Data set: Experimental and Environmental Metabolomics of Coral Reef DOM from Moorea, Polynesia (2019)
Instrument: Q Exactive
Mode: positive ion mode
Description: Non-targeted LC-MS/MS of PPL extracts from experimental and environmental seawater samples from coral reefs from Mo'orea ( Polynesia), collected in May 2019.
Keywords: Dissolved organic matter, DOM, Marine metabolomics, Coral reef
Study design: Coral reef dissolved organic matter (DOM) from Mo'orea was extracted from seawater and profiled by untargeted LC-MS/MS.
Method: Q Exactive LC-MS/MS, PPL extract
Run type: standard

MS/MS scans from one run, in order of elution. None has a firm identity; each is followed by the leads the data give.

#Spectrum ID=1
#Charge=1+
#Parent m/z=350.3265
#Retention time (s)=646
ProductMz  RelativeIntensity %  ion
83.0858  4  C6H11+
85.1013  13  C6H13+
87.0439  4  C4H7O2+
89.0598  100
90.0631  7
103.0391  4  C4H7O3+
107.0703  7  C4H11O3+
133.0859  34
134.0891  7
151.0967  91  C6H15O4+
195.1225  7
196.1264  7
305.2694  37  C17H37O4+
ID: Tentatively 2-[2-(2-tridecoxyethoxy)ethoxy]ethanol, CCCCCCCCCCCCCOCCOCCOCCO or a related isomer (C19H40O4, [M+NH4]+). Likely class: Organooxygen compounds. Estimated probability 0.57.
Structure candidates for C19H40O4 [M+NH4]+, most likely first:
  2-[2-(2-tridecoxyethoxy)ethoxy]ethanol, CCCCCCCCCCCCCOCCOCCOCCO (57%)
  other (43%)

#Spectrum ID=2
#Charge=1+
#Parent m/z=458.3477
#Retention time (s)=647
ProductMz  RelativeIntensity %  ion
81.0701  6  C6H9+
85.1013  23  C6H13+
87.0442  4  C4H7O2+
89.0598  86
91.0542  4  C7H7+
93.0700  13  C7H9+
95.0856  7  C7H11+
107.0856  6  C8H11+
109.1013  6  C8H13+
111.0805  5  C7H11O+
119.0857  5  C9H11+
121.0649  86  C8H9O+
121.1011  7  C9H13+
133.0860  67
135.0806  4  C9H11O+
135.1169  6  C10H15+
147.0805  13  C10H11O+
149.0963  4  C10H13O+
149.1327  5  C11H17+
163.1119  5  C11H15O+
165.0912  57  C10H13O2+
177.1122  10
209.1173  24  C12H17O3+
227.1274  6  C12H19O4+
247.2059  20  C17H27O+
271.1539  5  C14H23O5+
291.2320  21
315.1805  100  C16H27O6+
331.2635  7  C22H35O2+
345.2795  6  C23H37O2+
359.2586  4  C23H35O3+
363.2903  5  C23H39O3+
377.2688  6  C23H37O4+
391.2837  6  C24H39O4+
409.2967  5
441.3214  24  C25H45O6+
ID: Tentatively CCCCCCCCCc1ccc(OCCOCCOCCOCCOCCO)cc1 or a related isomer (C25H44O6, [M+NH4]+). Estimated probability 0.51.
Structure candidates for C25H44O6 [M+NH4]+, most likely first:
  CCCCCCC(C)(C)c1ccc(OCCOCCOCCOCCOCCO)cc1 (28%)
  CCCCCCCCCc1ccc(OCCOCCOCCOCCOCCO)cc1 (14%)
  other (58%)

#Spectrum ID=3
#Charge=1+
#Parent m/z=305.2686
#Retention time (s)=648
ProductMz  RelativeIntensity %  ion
81.0701  5  C6H9+
85.1013  19  C6H13+
89.0598  100
91.0543  3
93.0700  4  C7H9+
95.0856  4  C7H11+
105.0699  4  C8H9+
107.0704  5  C4H11O3+
107.0856  4  C8H11+
109.1012  4
119.0857  4  C9H11+
121.1013  4
131.0856  4
133.0860  19
133.1010  4  C10H13+
145.1012  3
151.0967  33  C6H15O4+
159.1169  3
231.1745  5
245.1901  6
273.1854  7
ID: Tentatively 2-[2-(2-undecoxyethoxy)ethoxy]ethanol, CCCCCCCCCCCOCCOCCOCCO or a related isomer (C17H36O4, [M+H]+). Likely class: Organooxygen compounds. Estimated probability 0.68.
Structure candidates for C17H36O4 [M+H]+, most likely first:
  2-[2-(2-undecoxyethoxy)ethoxy]ethanol, CCCCCCCCCCCOCCOCCOCCO (68%)
  2-[2-[2-(8-methyldecoxy)ethoxy]ethoxy]ethanol, CCC(C)CCCCCCCOCCOCCOCCO (3%)
  other (29%)

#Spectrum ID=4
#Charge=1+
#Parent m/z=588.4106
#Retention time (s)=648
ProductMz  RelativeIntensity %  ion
81.0701  11  C6H9+
83.0493  9  C5H7O+
93.0699  10  C7H9+
95.0492  17  C6H7O+
95.0856  6  C7H11+
107.0856  15  C8H11+
109.0649  11  C7H9O+
109.1013  100  C8H13+
121.1013  7  C9H13+
123.1169  9  C9H15+
135.0806  6  C9H11O+
137.0598  11  C8H9O2+
141.0910  14  C8H13O2+
145.1013  6  C11H13+
151.1119  10  C10H15O+
159.1169  9  C12H15+
169.0862  22  C9H13O3+
177.1638  6  C13H21+
183.1168  9  C14H15+
193.1588  16  C13H21O+
195.1379  6  C12H19O2+
203.1067  7  C13H15O2+
219.1383  6  C14H19O2+
225.1640  7  C17H21+
229.1227  9  C15H17O2+
235.1329  7  C14H19O3+
243.1385  6  C16H19O2+
253.1433  7  C14H21O4+
261.1487  6  C16H21O3+
285.1853  9  C19H25O2+
299.2008  11  C20H27O2+
317.2113  22  C20H29O3+
335.2217  12
425.2536  14
493.3166  13  C28H45O7+
511.3273  8  C28H47O8+
ID: Likely formula C31H54O9 ([M+NH4]+, ion C31H58NO9+). Estimated probability 0.90.

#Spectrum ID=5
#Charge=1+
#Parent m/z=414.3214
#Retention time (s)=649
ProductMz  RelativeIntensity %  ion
81.0701  6  C6H9+
85.1013  20  C6H13+
89.0598  46
91.0541  3
93.0699  11  C7H9+
95.0492  9  C6H7O+
95.0855  7  C7H11+
107.0855  5  C8H11+
109.1012  6  C8H13+
119.0856  4
121.0648  69  C8H9O+
121.1011  5  C9H13+
123.1168  4
133.0859  26
133.1007  4
135.1168  4  C10H15+
147.0806  7  C10H11O+
147.1168  3
149.0963  3
165.0911  45  C10H13O2+
177.1121  6
183.1015  4  C10H15O3+
209.1171  12  C12H17O3+
227.1274  3
247.2056  6
271.1541  100  C14H23O5+
291.2319  8
301.2527  3
319.2627  12  C21H35O2+
329.2475  9  C22H33O2+
347.2582  38  C22H35O3+
365.2693  12  C22H37O4+
397.2952  11  C23H41O5+
ID: Likely formula C23H40O5 ([M+NH4]+, ion C23H44NO5+). Estimated probability 0.96.
Structure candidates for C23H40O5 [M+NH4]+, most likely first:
  CCCCCCC(C)(C)c1ccc(OCCOCCOCCOCCO)cc1 (30%)
  other (70%)

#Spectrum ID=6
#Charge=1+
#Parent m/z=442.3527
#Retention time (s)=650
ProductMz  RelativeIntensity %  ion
79.0545  42  C6H7+
81.0701  52  C6H9+
87.0264  62
91.0543  55  C7H7+
93.0700  58  C7H9+
95.0856  65  C7H11+
105.0700  69  C8H9+
107.0856  49  C8H11+
109.1013  57  C8H13+
115.0214  40
117.0700  64  C9H9+
119.0856  61  C9H11+
121.1013  43  C9H13+
123.1168  25  C9H15+
129.0701  32  C10H9+
131.0856  74  C10H11+
133.1013  49  C10H13+
135.1168  27  C10H15+
143.0858  44  C11H11+
145.1014  70  C11H13+
147.0475  37
147.1170  35  C11H15+
157.1013  49  C12H13+
159.1169  58  C12H15+
161.1326  32  C12H17+
171.1169  48  C13H15+
173.1327  57  C13H17+
185.1326  32  C14H17+
211.1485  28  C16H19+
213.1639  92  C16H21+
227.1797  28  C17H23+
237.1646  33  C18H21+
287.2009  26
357.2795  38  C24H37O2+
375.2902  100  C24H39O3+
393.2125  25
ID: Best ion formula, uncertain: C25H48NO5+. Estimated probability 0.56.

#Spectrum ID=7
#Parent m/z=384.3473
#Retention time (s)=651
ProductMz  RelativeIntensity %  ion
81.0701  60  C6H9+
83.0857  26  C6H11+
93.0700  24  C7H9+
95.0857  73  C7H11+
97.0650  23  C6H9O+
97.1014  32  C7H13+
105.0701  25  C8H9+
107.0857  44  C8H11+
109.1014  76  C8H13+
117.0546  43  C5H9O3+
121.1012  41  C9H13+
123.0808  21  C8H11O+
123.1169  54  C9H15+
133.1010  34  C10H13+
135.0806  25  C9H11O+
135.1172  39  C10H15+
137.0600  78  C8H9O2+
137.0965  24  C9H13O+
147.1169  33  C11H15+
149.1327  32  C11H17+
151.1482  21  C11H19+
159.1176  23  C12H15+
161.1330  30  C12H17+
163.1482  24  C12H19+
219.1382  43
289.2167  27
291.2316  23
303.1962  100
307.2291  25
317.2109  27
317.2489  28
321.2788  90  C21H37O2+
335.2216  30
335.2598  28
339.2893  42  C21H39O3+
349.2747  42
ID: Best ion formula, uncertain: C23H46NO3+. A better scan would help confirm this. Estimated probability 0.80.

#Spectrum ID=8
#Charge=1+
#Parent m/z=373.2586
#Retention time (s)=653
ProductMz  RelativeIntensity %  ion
81.0701  15  C6H9+
83.0493  10  C5H7O+
83.0857  9  C6H11+
93.0700  9  C7H9+
95.0856  19  C7H11+
97.0650  9  C6H9O+
97.1013  9  C7H13+
101.0598  13  C5H9O2+
105.0701  6  C8H9+
107.0857  11  C8H11+
109.1013  16  C8H13+
111.0442  53  C6H7O2+
111.0807  5  C7H11O+
115.0755  29  C6H11O2+
119.0857  6  C9H11+
121.1012  14  C9H13+
123.1168  9  C9H15+
125.0963  5  C8H13O+
129.0547  29  C6H9O3+
133.1012  9  C10H13+
135.1170  10  C10H15+
137.0962  5  C9H13O+
139.1121  5  C9H15O+
143.0705  22  C7H11O3+
147.0652  6  C6H11O4+
147.1169  7  C11H15+
149.1327  7  C11H17+
161.0810  19  C7H13O4+
163.1482  11  C12H19+
181.1591  7  C12H21O+
278.2567  7
291.2322  13  C19H31O2+
296.2646  5
306.2509  15
323.2580  14
324.2618  100
ID: Likely formula C20H36O6 ([M+H]+, ion C20H37O6+). Likely class: Fatty Acyls. A better scan would help confirm this. Estimated probability 0.90.

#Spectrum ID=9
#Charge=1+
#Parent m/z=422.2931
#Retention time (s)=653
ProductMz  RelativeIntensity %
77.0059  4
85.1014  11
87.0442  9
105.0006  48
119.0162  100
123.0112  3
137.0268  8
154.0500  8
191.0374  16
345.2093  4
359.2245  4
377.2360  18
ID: Formula candidates: C21H44NO5S+ (100% of fragment height). Mass differences fit C2H7N to 377.2360. By mass alone: 154.0500 C7H8NO3+, 87.0442 C4H7O2+, 85.1014 C6H13+.

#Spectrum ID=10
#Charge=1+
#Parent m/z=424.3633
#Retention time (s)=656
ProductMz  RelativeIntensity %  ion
89.0598  100
133.0860  78
151.0967  8  C6H15O4+
177.1123  11
195.1228  6  C8H19O5+
239.1491  90  C10H23O6+
ID: [M+NH4]+ of C22H46O6; probably Laureth-5, CCCCCCCCCCCCOCCOCCOCCOCCOCCO or a near isomer. Likely class: Organooxygen compounds. Estimated probability 0.79.
Structure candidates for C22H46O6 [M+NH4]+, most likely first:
  Laureth-5, CCCCCCCCCCCCOCCOCCOCCOCCOCCO (79%)
  other (21%)

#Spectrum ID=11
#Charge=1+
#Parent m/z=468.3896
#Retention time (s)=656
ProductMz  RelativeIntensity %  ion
81.0701  5  C6H9+
83.0493  6  C5H7O+
85.1014  4  C6H13+
89.0598  100
93.0700  4
95.0857  6  C7H11+
97.0650  4  C6H9O+
105.0700  4
107.0855  4  C8H11+
109.1011  4
119.0857  4  C9H11+
121.1011  4  C9H13+
125.0597  5  C7H9O2+
133.0860  68
135.1170  5  C10H15+
143.0704  40  C7H11O3+
159.1171  3
175.1481  4  C13H19+
177.1123  19
195.1229  6  C8H19O5+
239.1485  4  C10H23O6+
283.1754  67  C12H27O7+
433.2951  22
ID: Likely formula C24H50O7 ([M+NH4]+, ion C24H54NO7+). Likely class: Organooxygen compounds. Estimated probability 0.80.
Structure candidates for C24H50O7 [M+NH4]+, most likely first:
  Hexaethylene glycol monododecyl ether, CCCCCCCCCCCCOCCOCCOCCOCCOCCOCCO (38%)
  CCCCCCCCCCC(C)OCCOCCOCCOCCOCCOCCO (in silico) (5%)
  other (57%)

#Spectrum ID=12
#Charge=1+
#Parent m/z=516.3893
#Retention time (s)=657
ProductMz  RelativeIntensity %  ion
81.0700  13  C6H9+
83.0493  7  C5H7O+
93.0699  9  C7H9+
95.0492  41  C6H7O+
95.0855  9  C7H11+
107.0855  9  C8H11+
109.0649  13  C7H9O+
109.1012  100  C8H13+
119.0855  5  C9H11+
121.1012  8  C9H13+
123.1168  8  C9H15+
135.1168  10  C10H15+
137.0598  28  C8H9O2+
141.0910  19  C8H13O2+
145.1012  5  C11H13+
151.1118  8  C10H15O+
159.1168  15  C12H15+
167.1432  7  C11H19O+
169.0860  60  C9H13O3+
177.1273  8  C12H17O+
177.1637  6  C13H21+
193.1587  16  C13H21O+
195.1380  10  C12H19O2+
215.1796  8  C16H23+
219.1383  6  C14H19O2+
233.1902  6  C16H25O+
253.1432  6  C14H21O4+
281.2112  8  C17H29O3+
297.1696  5
299.2007  5
317.2114  11
335.2215  16
353.2323  18
403.2835  7  C25H39O4+
421.2945  31  C25H41O5+
439.3056  15  C25H43O6+
ID: Likely formula C28H50O7 ([M+NH4]+, ion C28H54NO7+). A better scan would help confirm this. Estimated probability 0.76.

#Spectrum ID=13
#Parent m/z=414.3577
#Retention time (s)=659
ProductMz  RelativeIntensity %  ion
81.0702  43  C6H9+
83.0856  21  C6H11+
85.0650  20  C5H9O+
93.0700  35  C7H9+
95.0856  88  C7H11+
97.0649  25  C6H9O+
97.1012  21  C7H13+
107.0854  38  C8H11+
109.1014  66  C8H13+
119.0859  30  C9H11+
121.0652  30  C8H9O+
121.1012  50  C9H13+
123.0804  19  C8H11O+
123.1169  43  C9H15+
125.0963  17  C8H13O+
133.1011  32  C10H13+
135.1169  41  C10H15+
137.0962  18  C9H13O+
137.1324  20  C10H17+
147.1169  29  C11H15+
149.0961  23  C10H13O+
149.1327  38  C11H17+
151.1487  23  C11H19+
161.1331  21  C12H17+
165.0909  17  C10H13O2+
175.1480  18  C13H19+
305.2125  100
319.2262  19
319.2634  42  C21H35O2+
329.2472  29
337.2359  21
337.2743  43  C21H37O3+
346.2815  21
347.2585  77
351.2903  20  C22H39O3+
365.2691  29
ID: Likely formula C24H44O4 ([M+NH4]+, ion C24H48NO4+). Estimated probability 0.87.

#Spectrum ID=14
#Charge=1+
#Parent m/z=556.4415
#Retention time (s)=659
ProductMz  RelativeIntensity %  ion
81.0701  11  C6H9+
85.0650  4  C5H9O+
85.1013  10  C6H13+
87.0441  5  C4H7O2+
89.0598  100  C4H9O2+
93.0698  8  C7H9+
95.0491  4  C6H7O+
95.0855  12  C7H11+
97.0649  5  C6H9O+
105.0699  4  C8H9+
107.0855  8  C8H11+
109.0648  4  C7H9O+
109.1015  10  C8H13+
115.0755  5  C6H11O2+
117.0911  10  C6H13O2+
119.0856  8  C9H11+
121.1013  11  C9H13+
123.0802  6  C8H11O+
123.1169  4  C9H15+
125.0959  4  C8H13O+
131.0706  13  C6H11O3+
131.0856  6  C10H11+
133.0860  56  C6H13O3+
135.1170  6  C10H15+
145.1012  5  C11H13+
147.1170  5  C11H15+
149.0962  4  C10H13O+
159.1167  7  C12H15+
163.1117  5  C11H15O+
171.1170  4  C13H15+
175.1331  4  C9H19O3+
177.1125  18  C8H17O4+
187.1119  5  C13H15O+
371.2278  14  C16H35O9+
457.3309  4
539.4154  4  C28H59O9+
ID: Tentatively Octaethylene glycol monododecyl ether, CCCCCCCCCCCCOCCOCCOCCOCCOCCOCCOCCOCCO or a related isomer (C28H58O9, [M+NH4]+). A better scan would help confirm this. Estimated probability 0.61.
Structure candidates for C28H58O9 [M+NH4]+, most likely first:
  Octaethylene glycol monododecyl ether, CCCCCCCCCCCCOCCOCCOCCOCCOCCOCCOCCOCCO (61%)
  other (39%)

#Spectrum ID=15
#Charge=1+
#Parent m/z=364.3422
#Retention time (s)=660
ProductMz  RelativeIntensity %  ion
85.1014  13  C6H13+
89.0598  100
90.0631  10
107.0704  6  C4H11O3+
133.0860  32
134.0894  5
151.0967  60  C6H15O4+
195.1226  6
196.1258  5
319.2847  33  C18H39O4+
364.3466  8  C20H46NO4+ (precursor)
ID: Tentatively 2-[2-(2-tetradecoxyethoxy)ethoxy]ethanol, CCCCCCCCCCCCCCOCCOCCOCCO or a related isomer (C20H42O4, [M+NH4]+). Likely class: Organooxygen compounds. Estimated probability 0.52.
Structure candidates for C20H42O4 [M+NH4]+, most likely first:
  2-[2-(2-tetradecoxyethoxy)ethoxy]ethanol, CCCCCCCCCCCCCCOCCOCCOCCO (52%)
  other (48%)
